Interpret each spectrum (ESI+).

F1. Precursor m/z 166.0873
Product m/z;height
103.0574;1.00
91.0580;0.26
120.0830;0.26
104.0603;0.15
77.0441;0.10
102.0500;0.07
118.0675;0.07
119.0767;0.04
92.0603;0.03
Best ion formula, uncertain: C9H12NO2+. Some main peaks are unassigned, so the spectrum may be mixed. It comes off at 30 s.

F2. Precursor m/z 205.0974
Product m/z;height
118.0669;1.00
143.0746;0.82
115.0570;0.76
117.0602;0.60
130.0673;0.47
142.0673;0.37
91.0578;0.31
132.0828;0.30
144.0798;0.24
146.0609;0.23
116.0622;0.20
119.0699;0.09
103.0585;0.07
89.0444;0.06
Best ion formula, uncertain: C11H13N2O2+. This scan alone may not settle the call. Some main peaks are unassigned, so the spectrum may be mixed. It comes off at 39 s.

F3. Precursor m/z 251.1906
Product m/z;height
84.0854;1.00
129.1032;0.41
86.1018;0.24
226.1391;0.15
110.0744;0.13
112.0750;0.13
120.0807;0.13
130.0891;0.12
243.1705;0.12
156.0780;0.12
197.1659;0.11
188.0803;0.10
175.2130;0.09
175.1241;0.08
Formula: undetermined. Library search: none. It comes off at 160 s.

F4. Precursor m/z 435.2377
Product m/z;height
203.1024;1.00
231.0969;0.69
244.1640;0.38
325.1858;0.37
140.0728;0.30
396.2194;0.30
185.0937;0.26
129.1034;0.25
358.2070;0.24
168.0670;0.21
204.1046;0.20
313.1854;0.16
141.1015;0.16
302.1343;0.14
Small ions: 129.1034 C6H13N2O+. Formula: undetermined. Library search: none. It comes off at 163 s.

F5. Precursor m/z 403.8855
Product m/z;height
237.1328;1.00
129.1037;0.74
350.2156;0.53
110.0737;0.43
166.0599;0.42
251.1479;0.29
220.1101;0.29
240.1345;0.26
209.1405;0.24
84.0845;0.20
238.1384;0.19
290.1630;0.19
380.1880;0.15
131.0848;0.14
Formula: undetermined. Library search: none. It comes off at 165 s.

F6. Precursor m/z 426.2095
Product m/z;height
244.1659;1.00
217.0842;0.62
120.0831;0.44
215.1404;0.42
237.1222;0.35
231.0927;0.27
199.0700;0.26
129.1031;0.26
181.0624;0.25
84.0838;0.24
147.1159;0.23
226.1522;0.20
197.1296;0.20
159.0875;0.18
Small ions: 129.1031 C6H13N2O+. Formula: undetermined. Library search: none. It comes off at 170 s.

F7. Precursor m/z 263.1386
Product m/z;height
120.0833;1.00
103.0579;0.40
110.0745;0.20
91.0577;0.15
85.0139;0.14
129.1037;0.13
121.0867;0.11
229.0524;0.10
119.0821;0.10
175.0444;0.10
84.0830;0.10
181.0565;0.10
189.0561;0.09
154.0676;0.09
Likely formula C14H18N2O3 ([M+H]+, ion C14H19N2O3+). Some main peaks are unassigned, so the spectrum may be mixed. It comes off at 170 s.

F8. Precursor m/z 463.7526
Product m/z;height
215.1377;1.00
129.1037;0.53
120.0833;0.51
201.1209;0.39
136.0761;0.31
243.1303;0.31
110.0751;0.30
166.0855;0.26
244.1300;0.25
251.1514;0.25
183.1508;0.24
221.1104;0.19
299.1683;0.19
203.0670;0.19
Formula: undetermined. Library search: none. It comes off at 173 s.

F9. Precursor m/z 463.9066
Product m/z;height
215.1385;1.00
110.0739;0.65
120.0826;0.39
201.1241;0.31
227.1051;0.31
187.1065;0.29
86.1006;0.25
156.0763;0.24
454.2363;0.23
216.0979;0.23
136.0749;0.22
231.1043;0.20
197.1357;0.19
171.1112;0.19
Small ions: 156.0763 C6H10N3O2+. Formula: undetermined. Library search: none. It comes off at 180 s.

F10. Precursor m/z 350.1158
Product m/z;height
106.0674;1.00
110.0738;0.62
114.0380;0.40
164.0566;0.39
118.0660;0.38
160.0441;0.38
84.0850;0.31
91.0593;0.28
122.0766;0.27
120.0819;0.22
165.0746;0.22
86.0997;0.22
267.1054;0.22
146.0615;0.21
Composition C16H20N3O4S+; not identified further. This scan alone may not settle the call. It comes off at 181 s.

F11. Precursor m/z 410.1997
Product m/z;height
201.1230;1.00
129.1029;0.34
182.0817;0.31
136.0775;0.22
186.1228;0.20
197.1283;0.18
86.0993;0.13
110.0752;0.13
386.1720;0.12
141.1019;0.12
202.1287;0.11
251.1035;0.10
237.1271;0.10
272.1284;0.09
Small ions: 129.1029 C6H13N2O+. Formula: undetermined. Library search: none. It comes off at 181 s.

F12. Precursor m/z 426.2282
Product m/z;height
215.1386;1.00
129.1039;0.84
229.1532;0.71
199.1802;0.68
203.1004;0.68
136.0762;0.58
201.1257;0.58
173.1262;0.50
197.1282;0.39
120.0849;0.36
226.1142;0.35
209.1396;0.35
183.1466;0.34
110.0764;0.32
Best ion formula, uncertain: C25H32NO5+. This scan alone may not settle the call. Some main peaks are unassigned, so the spectrum may be mixed. It comes off at 182 s.

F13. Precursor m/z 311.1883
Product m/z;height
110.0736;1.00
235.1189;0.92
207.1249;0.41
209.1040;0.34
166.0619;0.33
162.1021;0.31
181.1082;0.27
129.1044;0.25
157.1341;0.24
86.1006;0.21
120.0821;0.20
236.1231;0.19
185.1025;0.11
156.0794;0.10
Small ions: 162.1021 C9H12N3+, 157.1341 C8H17N2O+. Formula: undetermined. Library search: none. It comes off at 185 s.

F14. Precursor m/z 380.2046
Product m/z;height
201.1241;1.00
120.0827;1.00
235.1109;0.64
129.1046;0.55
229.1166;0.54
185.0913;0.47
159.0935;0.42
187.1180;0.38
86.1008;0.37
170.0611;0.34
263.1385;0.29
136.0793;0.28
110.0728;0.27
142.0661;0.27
Best ion formula, uncertain: C20H30NO6+. Some main peaks are unassigned, so the spectrum may be mixed. It comes off at 187 s.

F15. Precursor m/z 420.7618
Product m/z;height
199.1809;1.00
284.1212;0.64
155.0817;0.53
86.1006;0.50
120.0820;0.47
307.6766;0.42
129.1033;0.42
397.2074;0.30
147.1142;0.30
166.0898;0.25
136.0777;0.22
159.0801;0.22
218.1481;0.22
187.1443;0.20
Small ions: 129.1033 C6H13N2O+, 120.0820 C8H10N+. Often a marker: 120.0820 (phenylalanine immonium); isomers are possible. Formula: undetermined. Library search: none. It comes off at 192 s.

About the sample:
Sample origin: Homo sapiens
Mass spectrometer: maXis
Sample: material: sputum; method: Bruker maXis Impact II, C18 reversed-phase LC-MS/MS; clinical group: cystic fibrosis; extract: ethyl acetate and methanol
Study: Longitudinal CF Sputum Samples
